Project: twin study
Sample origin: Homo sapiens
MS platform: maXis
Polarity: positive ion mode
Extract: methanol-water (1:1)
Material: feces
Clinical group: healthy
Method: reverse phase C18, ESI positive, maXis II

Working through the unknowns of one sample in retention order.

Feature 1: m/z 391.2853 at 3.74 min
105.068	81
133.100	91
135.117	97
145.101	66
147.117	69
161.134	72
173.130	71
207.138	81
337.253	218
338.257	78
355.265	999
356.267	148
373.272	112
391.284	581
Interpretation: The ion is C24H39O4+.

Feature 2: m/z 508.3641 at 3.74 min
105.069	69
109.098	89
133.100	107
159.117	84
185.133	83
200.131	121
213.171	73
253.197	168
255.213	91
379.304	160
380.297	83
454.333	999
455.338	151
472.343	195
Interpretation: The ion is C29H50NO6+. A better scan would help confirm this.

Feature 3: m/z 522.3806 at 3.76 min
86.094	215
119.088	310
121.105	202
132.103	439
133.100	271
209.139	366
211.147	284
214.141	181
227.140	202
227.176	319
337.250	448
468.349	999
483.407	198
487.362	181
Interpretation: Ion formula probably C30H52NO6+.

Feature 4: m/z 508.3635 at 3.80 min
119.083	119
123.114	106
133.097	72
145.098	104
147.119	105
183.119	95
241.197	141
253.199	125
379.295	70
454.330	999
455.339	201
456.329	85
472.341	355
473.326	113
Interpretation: Ion formula probably C29H50NO6+. Likely class: Steroids and steroid derivatives.
Fragment ions: m/z 473.326 C29H45O5+ | m/z 472.341 C29H46NO4+ | m/z 456.329 C25H46NO6+ | m/z 455.339 C29H45NO3+• | m/z 454.330 C29H44NO3+ | m/z 379.295 C27H39O+

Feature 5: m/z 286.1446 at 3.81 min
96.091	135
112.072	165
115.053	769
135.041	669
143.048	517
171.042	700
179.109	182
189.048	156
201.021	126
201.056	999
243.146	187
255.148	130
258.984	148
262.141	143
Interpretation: The ion is C17H20NO3+. A better scan would help confirm this.

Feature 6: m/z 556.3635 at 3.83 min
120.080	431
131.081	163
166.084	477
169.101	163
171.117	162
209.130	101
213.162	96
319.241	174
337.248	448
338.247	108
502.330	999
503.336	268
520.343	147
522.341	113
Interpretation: [M+H]+ of C33H49NO6; probably Phe-CA, CC(CCC(=O)NC(Cc1ccccc1)C(=O)O)C1CCC2C3C(O)CC4CC(O)CCC4(C)C3CC(O)C12C or a near isomer. Likely class: Steroids and steroid derivatives.
Fragment ions: m/z 502.330 C33H44NO3+ | m/z 338.247 C23H32NO+ | m/z 319.241 C24H31+ | m/z 213.162 C16H21+ | m/z 209.130 C16H17+ | m/z 171.117 C13H15+ | m/z 120.080 C8H10N+
Structure candidates for C33H49NO6 [M+H]+, most likely first: Phe-CA, CC(CCC(=O)NC(Cc1ccccc1)C(=O)O)C1CCC2C3C(O)CC4CC(O)CCC4(C)C3CC(O)C12C, p=0.22 | none of these, p=0.78

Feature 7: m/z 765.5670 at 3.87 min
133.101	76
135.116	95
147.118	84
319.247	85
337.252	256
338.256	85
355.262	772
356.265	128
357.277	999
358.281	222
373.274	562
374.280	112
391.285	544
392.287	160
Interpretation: Ion formula probably C48H77O7+.
Fragment ions: m/z 391.285 C24H39O4+ | m/z 357.277 C24H37O2+ | m/z 355.262 C24H35O2+ | m/z 337.252 C24H33O+ | m/z 319.247 C17H35O5+ | m/z 135.116 C10H15+ | m/z 133.101 C10H13+

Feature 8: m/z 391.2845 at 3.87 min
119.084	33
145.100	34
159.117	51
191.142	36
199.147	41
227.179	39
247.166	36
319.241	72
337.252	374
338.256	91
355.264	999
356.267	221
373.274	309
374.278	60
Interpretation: The ion is C24H39O4+. May be an in-source fragment.

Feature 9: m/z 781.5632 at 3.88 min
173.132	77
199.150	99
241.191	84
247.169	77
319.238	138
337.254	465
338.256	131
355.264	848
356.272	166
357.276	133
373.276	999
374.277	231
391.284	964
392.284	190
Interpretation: The ion is C48H77O8+.

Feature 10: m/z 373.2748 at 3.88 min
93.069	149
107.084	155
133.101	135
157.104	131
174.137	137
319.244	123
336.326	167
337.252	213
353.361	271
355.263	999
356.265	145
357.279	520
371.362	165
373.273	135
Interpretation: Ion formula probably C24H37O3+. May be an in-source fragment.

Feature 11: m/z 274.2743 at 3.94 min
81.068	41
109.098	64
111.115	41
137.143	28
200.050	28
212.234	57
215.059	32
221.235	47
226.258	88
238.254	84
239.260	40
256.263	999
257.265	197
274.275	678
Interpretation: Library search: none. Candidate ion formulas, none certain: C16H36NO2+ (31% of fragment height). If right, neutral C16H35NO2, [M+H]+. Under C16H36NO2+: peaks explained: 256.263 C16H34NO+, 111.115 C8H15+. Losses from the precursor: H2O to 256.263.

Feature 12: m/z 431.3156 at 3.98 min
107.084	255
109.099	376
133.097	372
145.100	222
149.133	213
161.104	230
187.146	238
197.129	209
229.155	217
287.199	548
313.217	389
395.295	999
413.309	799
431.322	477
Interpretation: The ion is C27H43O4+.

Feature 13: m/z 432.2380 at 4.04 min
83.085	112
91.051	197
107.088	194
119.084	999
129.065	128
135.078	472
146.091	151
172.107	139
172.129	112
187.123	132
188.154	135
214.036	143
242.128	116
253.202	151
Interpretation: Ion formula probably C24H34NO6+.

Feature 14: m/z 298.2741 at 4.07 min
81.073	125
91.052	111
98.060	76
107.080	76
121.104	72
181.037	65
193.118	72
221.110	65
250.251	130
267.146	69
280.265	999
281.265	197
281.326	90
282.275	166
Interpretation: Ion formula probably C18H36NO2+. A better scan would help confirm this.

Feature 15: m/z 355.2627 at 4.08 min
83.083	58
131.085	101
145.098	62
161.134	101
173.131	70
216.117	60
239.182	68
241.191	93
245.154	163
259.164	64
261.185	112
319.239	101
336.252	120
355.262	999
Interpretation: Ion formula probably C24H35O2+.

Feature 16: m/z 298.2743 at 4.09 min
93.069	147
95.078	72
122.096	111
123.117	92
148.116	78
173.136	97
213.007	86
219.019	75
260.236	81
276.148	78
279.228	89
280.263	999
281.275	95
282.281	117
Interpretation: Likely formula C18H35NO2 ([M+H]+, ion C18H36NO2+).
Fragment ions: m/z 280.263 C18H34NO+ | m/z 123.117 C9H15+ | m/z 122.096 C8H12N+ | m/z 93.069 C7H9+

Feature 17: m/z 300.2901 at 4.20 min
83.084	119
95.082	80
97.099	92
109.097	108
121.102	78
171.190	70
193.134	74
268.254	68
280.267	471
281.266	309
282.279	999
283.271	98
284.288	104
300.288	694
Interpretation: The ion is C18H38NO2+.

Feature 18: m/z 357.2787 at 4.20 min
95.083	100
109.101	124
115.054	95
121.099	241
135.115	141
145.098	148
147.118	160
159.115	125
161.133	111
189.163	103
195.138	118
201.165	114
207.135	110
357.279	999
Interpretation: The ion is C24H37O2+.

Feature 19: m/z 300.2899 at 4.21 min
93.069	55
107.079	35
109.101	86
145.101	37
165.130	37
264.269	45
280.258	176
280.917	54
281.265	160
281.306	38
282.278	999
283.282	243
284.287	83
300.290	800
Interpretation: Likely formula C18H37NO2 ([M+H]+, ion C18H38NO2+). A better scan would help confirm this.
Fragment ions: m/z 300.290 precursor | m/z 282.278 C18H36NO+ | m/z 109.101 C8H13+ | m/z 93.069 C7H9+

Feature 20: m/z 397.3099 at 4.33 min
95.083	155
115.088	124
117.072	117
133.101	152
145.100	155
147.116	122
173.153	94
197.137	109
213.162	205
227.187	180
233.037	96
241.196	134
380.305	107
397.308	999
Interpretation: Ion formula probably C27H41O2+.

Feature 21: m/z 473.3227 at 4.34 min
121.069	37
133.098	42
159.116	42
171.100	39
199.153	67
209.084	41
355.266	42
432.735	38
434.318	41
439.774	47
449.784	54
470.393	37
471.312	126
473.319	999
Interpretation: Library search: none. No confident formula. By mass alone: 159.116 C12H15+.

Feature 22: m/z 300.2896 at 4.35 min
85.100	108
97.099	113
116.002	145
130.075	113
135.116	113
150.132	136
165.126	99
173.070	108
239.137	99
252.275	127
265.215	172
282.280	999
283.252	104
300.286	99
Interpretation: The ion is C18H38NO2+. A better scan would help confirm this.

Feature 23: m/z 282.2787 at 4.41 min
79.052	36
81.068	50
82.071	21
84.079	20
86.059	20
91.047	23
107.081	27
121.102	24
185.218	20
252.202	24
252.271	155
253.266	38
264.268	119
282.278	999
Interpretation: The ion is C18H36NO+.

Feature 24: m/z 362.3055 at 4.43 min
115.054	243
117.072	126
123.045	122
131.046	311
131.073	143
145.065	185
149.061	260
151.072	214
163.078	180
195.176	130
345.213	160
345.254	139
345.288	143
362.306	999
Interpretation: Ion formula probably C23H40NO2+.

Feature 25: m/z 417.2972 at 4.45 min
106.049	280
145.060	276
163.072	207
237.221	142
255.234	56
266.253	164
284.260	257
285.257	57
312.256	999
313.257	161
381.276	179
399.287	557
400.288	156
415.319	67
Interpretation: Ion formula probably C21H41N2O6+. A better scan would help confirm this.

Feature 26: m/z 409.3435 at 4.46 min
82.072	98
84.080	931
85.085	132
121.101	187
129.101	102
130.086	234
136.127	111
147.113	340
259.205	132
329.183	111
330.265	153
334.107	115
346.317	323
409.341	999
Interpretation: Probably FA 18:2 amide of lysine, C24H44N2O3, as [M+H]+.
Fragment ions: m/z 409.341 precursor | m/z 330.265 C21H34N2O+• | m/z 147.113 C6H15N2O2+ | m/z 130.086 C6H12NO2+ | m/z 129.101 C6H13N2O+ | m/z 121.101 C9H13+ | m/z 84.080 C5H10N+

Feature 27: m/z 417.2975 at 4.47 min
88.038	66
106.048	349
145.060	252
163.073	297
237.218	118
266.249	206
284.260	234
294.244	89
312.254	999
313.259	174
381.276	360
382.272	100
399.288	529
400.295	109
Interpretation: Ion formula probably C21H41N2O6+. A better scan would help confirm this.

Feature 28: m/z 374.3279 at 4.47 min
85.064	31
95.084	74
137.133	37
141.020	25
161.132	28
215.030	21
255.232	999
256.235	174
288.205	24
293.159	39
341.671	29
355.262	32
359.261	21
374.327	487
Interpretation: Ion formula probably C21H44NO4+. A better scan would help confirm this.

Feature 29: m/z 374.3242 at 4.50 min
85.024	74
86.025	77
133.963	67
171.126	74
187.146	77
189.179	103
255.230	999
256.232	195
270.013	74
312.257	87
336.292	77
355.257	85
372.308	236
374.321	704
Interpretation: Ion formula probably C21H44NO4+. A better scan would help confirm this.
Fragment ions: m/z 374.321 precursor | m/z 255.230 C16H31O2+ | m/z 187.146 C14H19+
